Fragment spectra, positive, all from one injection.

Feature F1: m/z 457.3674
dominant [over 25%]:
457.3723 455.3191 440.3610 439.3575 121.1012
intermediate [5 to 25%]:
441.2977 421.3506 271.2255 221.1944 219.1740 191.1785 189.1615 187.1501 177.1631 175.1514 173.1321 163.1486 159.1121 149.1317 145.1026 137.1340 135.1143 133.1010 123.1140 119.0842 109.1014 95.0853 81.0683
Neutral losses: H2O to 439.3575. Low-mass fragments fit 173.1321 C13H17+, 163.1486 C12H19+, 133.1010 C10H13+, 121.1012 C9H13+, 109.1014 C8H13+, 95.0853 C7H11+. RT 6.1 min.

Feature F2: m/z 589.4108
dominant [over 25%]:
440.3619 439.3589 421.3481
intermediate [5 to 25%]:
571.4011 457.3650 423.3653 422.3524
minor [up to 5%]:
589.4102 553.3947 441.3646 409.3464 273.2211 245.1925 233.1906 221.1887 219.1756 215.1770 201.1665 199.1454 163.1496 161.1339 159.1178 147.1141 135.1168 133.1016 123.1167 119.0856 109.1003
Likely formula C35H56O7 ([M+H]+, ion C35H57O7+). RT 6.0 min.
Peak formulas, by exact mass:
  589.4102 = precursor
  571.4011 = C35H55O6+ (loss of H2O)
  439.3589 = C30H47O2+
  421.3481 = C30H45O+
  219.1756 = C15H23O+
  133.1016 = C10H13+

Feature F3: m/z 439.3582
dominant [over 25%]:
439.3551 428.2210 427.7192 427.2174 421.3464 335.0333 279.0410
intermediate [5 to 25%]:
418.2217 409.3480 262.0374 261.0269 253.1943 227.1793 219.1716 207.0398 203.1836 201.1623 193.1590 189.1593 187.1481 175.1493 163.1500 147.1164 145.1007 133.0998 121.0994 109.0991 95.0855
The ion is C30H47O2+. Some main peaks are unassigned, so the spectrum may be mixed. RT 6.0 min.

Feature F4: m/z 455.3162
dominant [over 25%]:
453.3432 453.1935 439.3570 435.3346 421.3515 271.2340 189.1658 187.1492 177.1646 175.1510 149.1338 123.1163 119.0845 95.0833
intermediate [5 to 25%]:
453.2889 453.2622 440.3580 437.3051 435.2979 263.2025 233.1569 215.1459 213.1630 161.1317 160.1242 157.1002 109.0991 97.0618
Neutral losses: H2O to 437.3051. Low-mass fragments fit 123.1163 C9H15+. RT 6.1 min.

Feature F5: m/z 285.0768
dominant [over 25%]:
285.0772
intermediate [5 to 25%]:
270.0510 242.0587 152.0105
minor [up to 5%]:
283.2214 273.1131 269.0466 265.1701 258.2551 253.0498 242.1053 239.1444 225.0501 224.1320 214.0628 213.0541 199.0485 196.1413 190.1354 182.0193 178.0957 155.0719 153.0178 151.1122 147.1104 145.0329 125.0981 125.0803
The ion is C16H13O5+. RT 5.8 min.

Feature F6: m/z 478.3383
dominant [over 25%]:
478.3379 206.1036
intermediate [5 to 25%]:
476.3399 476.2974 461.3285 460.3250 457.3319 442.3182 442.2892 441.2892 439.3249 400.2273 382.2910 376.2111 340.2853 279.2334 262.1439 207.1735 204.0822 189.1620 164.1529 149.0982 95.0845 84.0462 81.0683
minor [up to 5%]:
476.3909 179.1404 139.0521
Ion formula probably C24H48NO8+. RT 6.1 min.

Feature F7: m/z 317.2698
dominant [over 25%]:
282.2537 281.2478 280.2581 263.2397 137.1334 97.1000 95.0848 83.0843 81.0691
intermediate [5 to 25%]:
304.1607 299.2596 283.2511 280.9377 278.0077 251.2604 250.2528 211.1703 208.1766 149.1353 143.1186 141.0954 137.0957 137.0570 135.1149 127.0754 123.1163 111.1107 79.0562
The ion is C18H37O4+. RT 6.0 min.

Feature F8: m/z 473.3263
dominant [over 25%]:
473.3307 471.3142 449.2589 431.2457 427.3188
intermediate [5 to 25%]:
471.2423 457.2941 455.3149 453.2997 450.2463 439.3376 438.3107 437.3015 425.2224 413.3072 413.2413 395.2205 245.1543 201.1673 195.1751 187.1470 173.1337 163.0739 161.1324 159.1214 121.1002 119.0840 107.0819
Neutral losses: H2O to 455.3149, H2S to 439.3376, CH2O2 to 427.3188. Low-mass fragments fit 173.1337 C13H17+, 161.1324 C12H17+, 107.0819 C3H11N2O2+. RT 5.9 min.

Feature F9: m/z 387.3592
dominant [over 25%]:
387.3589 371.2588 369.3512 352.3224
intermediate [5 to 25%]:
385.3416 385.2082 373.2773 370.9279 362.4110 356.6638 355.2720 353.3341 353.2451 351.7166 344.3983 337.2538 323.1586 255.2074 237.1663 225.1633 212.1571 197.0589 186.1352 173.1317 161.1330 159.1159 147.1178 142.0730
Ion formula probably C22H47N2O3+. This scan alone may not settle the call. RT 6.1 min.

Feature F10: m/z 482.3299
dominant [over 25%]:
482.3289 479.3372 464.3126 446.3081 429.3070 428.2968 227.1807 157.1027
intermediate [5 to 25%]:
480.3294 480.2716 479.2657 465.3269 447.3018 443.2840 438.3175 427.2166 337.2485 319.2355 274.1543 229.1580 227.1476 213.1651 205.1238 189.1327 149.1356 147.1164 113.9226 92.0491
Tentatively CSCCNC(=O)CCC(C)C1CCC2C3C(O)CC4CC(O)CCC4(C)C3CC(O)C12C or a related isomer (C27H47NO4S, [M+H]+). Likely class: Steroids and steroid derivatives. This scan alone may not settle the call. RT 6.0 min.
Possible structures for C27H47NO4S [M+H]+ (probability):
  CSCCNC(=O)CCC(C)C1CCC2C3C(O)CC4CC(O)CCC4(C)C3CC(O)C12C (37%)
  CSCCNC(=O)CCC(C)C1CCC2C3C(O)C(O)C4CC(O)CCC4(C)C3CCC12C (11%)
  other (52%)
Peak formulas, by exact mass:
  482.3289 = precursor
  465.3269 = C27H47NO3S+•
  446.3081 = C27H44NO2S+ (loss of 2 H2O)
  438.3175 = C26H46O3S+•
  429.3070 = C27H43NOS+•
  229.1580 = C16H21O+
  227.1807 = C17H23+
  227.1476 = C13H23OS+
  213.1651 = C16H21+
  205.1238 = C13H17O2+
  147.1164 = C11H15+
  92.0491 = C6H6N+

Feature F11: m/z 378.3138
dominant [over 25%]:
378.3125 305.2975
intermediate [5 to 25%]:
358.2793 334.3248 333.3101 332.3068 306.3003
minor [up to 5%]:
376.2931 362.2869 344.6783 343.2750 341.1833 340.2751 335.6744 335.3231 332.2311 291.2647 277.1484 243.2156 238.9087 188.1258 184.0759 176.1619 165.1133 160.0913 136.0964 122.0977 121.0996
Ion formula probably C22H40N3O2+. This scan alone may not settle the call. RT 6.2 min.

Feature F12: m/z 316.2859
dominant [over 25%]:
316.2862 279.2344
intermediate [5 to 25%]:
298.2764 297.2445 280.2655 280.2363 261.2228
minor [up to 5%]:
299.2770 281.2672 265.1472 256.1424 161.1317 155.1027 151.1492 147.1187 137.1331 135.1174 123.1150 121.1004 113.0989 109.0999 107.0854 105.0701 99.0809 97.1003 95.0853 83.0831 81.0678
The ion is C18H38NO3+. This scan alone may not settle the call. RT 6.3 min.

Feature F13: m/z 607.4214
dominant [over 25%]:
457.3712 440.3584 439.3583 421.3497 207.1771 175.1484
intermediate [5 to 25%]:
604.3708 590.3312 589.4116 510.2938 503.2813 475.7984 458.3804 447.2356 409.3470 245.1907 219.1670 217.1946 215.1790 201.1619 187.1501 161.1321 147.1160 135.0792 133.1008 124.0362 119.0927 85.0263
The ion is C35H59O8+. RT 6.0 min.

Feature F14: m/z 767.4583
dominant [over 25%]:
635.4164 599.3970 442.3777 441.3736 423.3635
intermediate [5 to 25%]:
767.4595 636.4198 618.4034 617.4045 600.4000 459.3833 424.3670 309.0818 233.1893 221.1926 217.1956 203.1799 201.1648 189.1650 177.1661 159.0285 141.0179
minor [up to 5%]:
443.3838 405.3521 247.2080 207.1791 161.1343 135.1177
Tentatively Soyasaponin IV, CC1(C)CC(O)C2(C)CCC3(C)C(=CCC4C5(C)CCC(OC6OC(C(=O)O)C(O)C(O)C6OC6OCC(O)C(O)C6O)C(C)(CO)C5CCC43C)C2C1 or a related isomer (C41H66O13, [M+H]+). RT 6.1 min.
Possible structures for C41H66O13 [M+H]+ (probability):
  Soyasaponin IV, CC1(C)CC(O)C2(C)CCC3(C)C(=CCC4C5(C)CCC(OC6OC(C(=O)O)C(O)C(O)C6OC6OCC(O)C(O)C6O)C(C)(CO)C5CCC43C)C2C1 (17%)
  other (83%)
Peak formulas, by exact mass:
  767.4595 = precursor
  635.4164 = C36H59O9+
  617.4045 = C36H57O8+
  599.3970 = C36H55O7+
  459.3833 = C30H51O3+
  441.3736 = C30H49O2+
  423.3635 = C30H47O+
  405.3521 = C30H45+
  309.0818 = C11H17O10+
  233.1893 = C16H25O+
  217.1956 = C16H25+
  203.1799 = C15H23+
  201.1648 = C15H21+
  189.1650 = C14H21+
  159.0285 = C6H7O5+
  141.0179 = C6H5O4+
  135.1177 = C10H15+

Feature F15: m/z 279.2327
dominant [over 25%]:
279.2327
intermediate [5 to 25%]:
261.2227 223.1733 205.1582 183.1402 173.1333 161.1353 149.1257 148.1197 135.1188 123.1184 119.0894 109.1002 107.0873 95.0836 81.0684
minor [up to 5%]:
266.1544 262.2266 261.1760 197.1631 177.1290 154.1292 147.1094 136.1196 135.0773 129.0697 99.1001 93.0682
The ion is C18H31O2+. RT 6.1 min.

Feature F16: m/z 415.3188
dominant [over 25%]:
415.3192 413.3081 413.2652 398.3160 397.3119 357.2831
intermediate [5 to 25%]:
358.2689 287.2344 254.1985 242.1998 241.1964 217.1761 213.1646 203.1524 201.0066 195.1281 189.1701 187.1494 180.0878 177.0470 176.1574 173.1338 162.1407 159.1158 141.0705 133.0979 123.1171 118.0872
Low-mass fragments fit 141.0705 C11H9+, 123.1171 C9H15+, 118.0872 C5H12NO2+. RT 5.9 min.

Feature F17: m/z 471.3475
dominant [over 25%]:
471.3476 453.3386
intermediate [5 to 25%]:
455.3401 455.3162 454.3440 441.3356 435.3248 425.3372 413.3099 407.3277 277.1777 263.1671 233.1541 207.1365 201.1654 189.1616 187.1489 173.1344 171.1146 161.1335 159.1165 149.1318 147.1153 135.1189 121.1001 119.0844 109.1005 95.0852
The ion is C30H47O4+. RT 6.2 min.

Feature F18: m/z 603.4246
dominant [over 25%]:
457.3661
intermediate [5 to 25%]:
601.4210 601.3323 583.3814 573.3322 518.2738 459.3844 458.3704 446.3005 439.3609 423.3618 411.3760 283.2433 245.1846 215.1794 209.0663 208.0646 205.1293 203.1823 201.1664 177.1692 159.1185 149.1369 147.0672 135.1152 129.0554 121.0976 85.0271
Ion formula probably C34H60NaO7+. RT 6.1 min.
Peak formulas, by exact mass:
  459.3844 = C30H51O3+
  457.3661 = C28H50NaO3+
  423.3618 = C28H48NaO+
  283.2433 = C21H31+
  215.1794 = C16H23+
  209.0663 = C7H13O7+
  129.0554 = C6H9O3+
  85.0271 = C2H6NaO2+

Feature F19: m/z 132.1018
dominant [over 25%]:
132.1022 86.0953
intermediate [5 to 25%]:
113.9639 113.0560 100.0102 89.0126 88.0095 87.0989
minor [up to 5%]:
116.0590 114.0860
The ion is C6H14NO2+. RT 6.1 min.

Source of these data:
Source: Mus musculus
Acquired on: maXis
Health: no IgA
Antibiotics: none
Material: feces
Time: 6 months
Genotype: Iga knockout
Extract: ethanol-water (9:1)
Strain: C57Bl/6
Treatment: normal chow diet
Method: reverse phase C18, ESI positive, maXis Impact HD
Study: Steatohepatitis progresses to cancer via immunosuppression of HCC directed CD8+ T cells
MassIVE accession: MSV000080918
